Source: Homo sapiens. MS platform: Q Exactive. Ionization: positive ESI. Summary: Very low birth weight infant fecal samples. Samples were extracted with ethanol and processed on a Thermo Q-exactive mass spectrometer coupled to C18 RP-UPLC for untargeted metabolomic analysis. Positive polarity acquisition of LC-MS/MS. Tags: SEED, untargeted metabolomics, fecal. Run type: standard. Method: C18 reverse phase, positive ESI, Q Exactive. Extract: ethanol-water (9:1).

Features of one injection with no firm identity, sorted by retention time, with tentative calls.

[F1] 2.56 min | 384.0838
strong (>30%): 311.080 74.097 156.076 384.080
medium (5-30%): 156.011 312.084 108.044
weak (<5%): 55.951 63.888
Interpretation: By mass alone: 74.097 C4H12N+. Ranked ion formulas (unconfirmed): C19H18N3O2S2+ 0.28.

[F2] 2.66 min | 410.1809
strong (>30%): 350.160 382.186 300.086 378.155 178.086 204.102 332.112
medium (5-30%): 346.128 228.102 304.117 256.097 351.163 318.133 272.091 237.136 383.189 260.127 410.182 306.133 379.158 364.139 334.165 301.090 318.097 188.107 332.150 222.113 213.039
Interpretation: C20H28NO8+; most likely C20H27NO8 as [M+H]+. No structure assigned.
Fragment ions: 410.182: C20H28NO8+ (precursor) | 382.186: C19H28NO7+ (loss of CO) | 378.155: C19H24NO7+ (loss of CH4O) | 364.139: C18H22NO7+ (loss of C2H6O) | 350.160: C18H24NO6+ (loss of C2H4O2) | 346.128: C18H20NO6+ (loss of C2H8O2) | 334.165: C18H24NO5+ (loss of C2H4O3) | 332.150: C18H22NO5+ (loss of C2H6O3) | 332.112: C17H18NO6+ (loss of C3H10O2) | 318.133: C17H20NO5+ (loss of C3H8O3) | 306.133: C16H20NO5+ (loss of C4H8O3) | 304.117: C16H18NO5+ (loss of C4H10O3) | 260.127: C15H18NO3+ (loss of C5H10O5) | 228.102: C14H14NO2+ (loss of C6H14O6) | 222.113: C12H16NO3+ (loss of C8H12O5) | 213.039: C9H9O6+ (loss of C11H19NO2) | 204.102: C12H14NO2+ | 188.107: C12H14NO+ | 178.086: C10H12NO2+

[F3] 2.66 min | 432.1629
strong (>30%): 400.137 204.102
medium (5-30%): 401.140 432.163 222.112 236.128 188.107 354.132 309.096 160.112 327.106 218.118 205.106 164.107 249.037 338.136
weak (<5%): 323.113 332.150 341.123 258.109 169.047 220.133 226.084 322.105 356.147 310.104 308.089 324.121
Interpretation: C20H27NNaO8+; most likely C20H27NO8 as [M+Na]+. No structure assigned. This ion alone may not settle the call.
Fragment ions: 432.163: C20H27NNaO8+ (precursor) | 400.137: C19H23NNaO7+ (loss of CH4O) | 258.109: C13H17NNaO3+ (loss of C7H10O5) | 236.128: C13H18NO3+ (loss of C7H9NaO5) | 222.112: C12H16NO3+ | 218.118: C13H16NO2+ | 204.102: C12H14NO2+ | 188.107: C12H14NO+ | 169.047: C6H10NaO4+ | 164.107: C10H14NO+ | 160.112: C11H14N+

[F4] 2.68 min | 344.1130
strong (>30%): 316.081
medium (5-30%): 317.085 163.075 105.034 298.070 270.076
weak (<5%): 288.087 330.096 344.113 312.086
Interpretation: C18H18NO6+; most likely C18H17NO6 as [M+H]+. No structure assigned.
Fragment ions: 344.113: C18H18NO6+ (precursor) | 316.081: C16H14NO6+ (loss of C2H4) | 298.070: C16H12NO5+ (loss of C2H6O) | 270.076: C15H12NO4+ (loss of C3H6O2) | 163.075: C10H11O2+ (loss of C8H7NO4) | 105.034: C7H5O+

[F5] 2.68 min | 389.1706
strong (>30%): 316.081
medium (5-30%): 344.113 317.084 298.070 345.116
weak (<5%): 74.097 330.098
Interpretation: Tentative composition C20H25N2O6+.
Fragment ions: 344.113: C18H18NO6+ (loss of C2H7N) | 316.081: C16H14NO6+ (loss of C4H11N) | 74.097: C4H12N+

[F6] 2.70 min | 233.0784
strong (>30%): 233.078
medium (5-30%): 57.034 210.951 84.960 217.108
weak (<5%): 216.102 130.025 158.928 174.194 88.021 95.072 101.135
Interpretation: Tentative composition C11H14NaO4+. This scan alone may not settle the call.

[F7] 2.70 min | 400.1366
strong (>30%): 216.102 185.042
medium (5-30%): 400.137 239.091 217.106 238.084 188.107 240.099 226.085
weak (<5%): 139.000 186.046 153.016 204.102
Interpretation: C19H23NNaO7+; most likely C19H23NO7 as [M+Na]+. No structure assigned.
Fragment ions: 400.137: C19H23NNaO7+ (precursor) | 240.099: C13H15NNaO2+ (loss of C6H8O5) | 239.091: C12H15O5+ (loss of C7H8NNaO2) | 238.084: C13H13NNaO2+ (loss of C6H10O5) | 216.102: C13H14NO2+ (loss of C6H9NaO5) | 188.107: C12H14NO+ | 185.042: C6H10NaO5+

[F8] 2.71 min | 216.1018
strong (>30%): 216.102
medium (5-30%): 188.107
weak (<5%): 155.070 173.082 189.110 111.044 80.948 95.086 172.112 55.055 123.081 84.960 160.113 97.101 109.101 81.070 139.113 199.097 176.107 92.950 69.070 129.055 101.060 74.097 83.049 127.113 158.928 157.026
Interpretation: Tentative composition C13H14NO2+.
Fragment ions: 216.102: C13H14NO2+ (precursor) | 188.107: C12H14NO+ (loss of CO) | 172.112: C12H14N+ (loss of CO2) | 111.044: C6H7O2+ (loss of C7H7N) | 95.086: C7H11+ (loss of C6H3NO2) | 55.055: C4H7+ (loss of C9H7NO2)

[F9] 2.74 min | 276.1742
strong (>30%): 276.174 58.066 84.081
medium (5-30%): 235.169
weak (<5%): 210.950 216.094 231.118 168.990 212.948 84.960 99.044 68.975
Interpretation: [M+H]+ of C20H21N; best candidate, uncertain: cyclobenzaprine, CN(C)CCC=C1c2ccccc2C=Cc2ccccc21. Class: Dibenzocycloheptenes.
Structure candidates, most likely first: cyclobenzaprine, CN(C)CCC=C1c2ccccc2C=Cc2ccccc21 as [M+H]+: 0.54 | E-10-Hydroxyamitriptyline, CN(C)CCC=C1c2ccccc2CC(O)c2ccccc21 as [M+H-H2O]+: 0.12 | not listed: 0.34
Fragment ions: 276.174: C20H22N+ (precursor) | 231.118: C18H15+ (loss of C2H7N) | 84.081: C5H10N+ (loss of C15H12) | 58.066: C3H8N+

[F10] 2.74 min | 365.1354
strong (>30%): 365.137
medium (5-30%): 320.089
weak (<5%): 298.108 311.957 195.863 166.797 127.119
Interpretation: Tentative composition C20H22NaO5+. This scan alone may not settle the call.

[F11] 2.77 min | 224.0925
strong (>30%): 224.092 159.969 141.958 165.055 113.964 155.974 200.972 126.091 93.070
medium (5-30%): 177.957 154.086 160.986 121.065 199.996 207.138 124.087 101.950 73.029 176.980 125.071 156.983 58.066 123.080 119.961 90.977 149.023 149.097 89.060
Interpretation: By mass alone: 149.097 C10H13O+, 93.070 C7H9+, 89.060 C4H9O2+, 73.029 C3H5O2+, 58.066 C3H8N+.

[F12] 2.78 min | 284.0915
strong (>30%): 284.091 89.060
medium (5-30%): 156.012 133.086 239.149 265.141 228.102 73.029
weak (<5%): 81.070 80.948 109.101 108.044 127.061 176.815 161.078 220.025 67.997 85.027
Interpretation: By mass alone: 89.060 C4H9O2+, 81.070 C6H9+, 73.029 C3H5O2+.

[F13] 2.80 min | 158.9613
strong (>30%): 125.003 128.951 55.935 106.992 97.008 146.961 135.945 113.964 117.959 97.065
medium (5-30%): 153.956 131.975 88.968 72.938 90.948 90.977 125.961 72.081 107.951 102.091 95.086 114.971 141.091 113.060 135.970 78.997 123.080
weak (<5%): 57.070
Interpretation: Likely inorganic or metal-containing ion.

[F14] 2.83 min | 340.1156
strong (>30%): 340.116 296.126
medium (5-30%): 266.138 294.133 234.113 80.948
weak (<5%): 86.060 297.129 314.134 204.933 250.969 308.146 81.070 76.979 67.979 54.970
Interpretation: Tentative composition C17H19NNaO5+.
Fragment ions: 340.116: C17H19NNaO5+ (precursor) | 296.126: C16H19NNaO3+ (loss of CO2) | 234.113: C13H16NO3+ (loss of C4H3NaO2) | 86.060: C4H8NO+ | 81.070: C6H9+

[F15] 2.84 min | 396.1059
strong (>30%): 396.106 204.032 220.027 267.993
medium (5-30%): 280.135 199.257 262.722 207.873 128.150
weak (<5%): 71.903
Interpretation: Tentative composition C19H19NNaO7+. This ion alone may not settle the call.
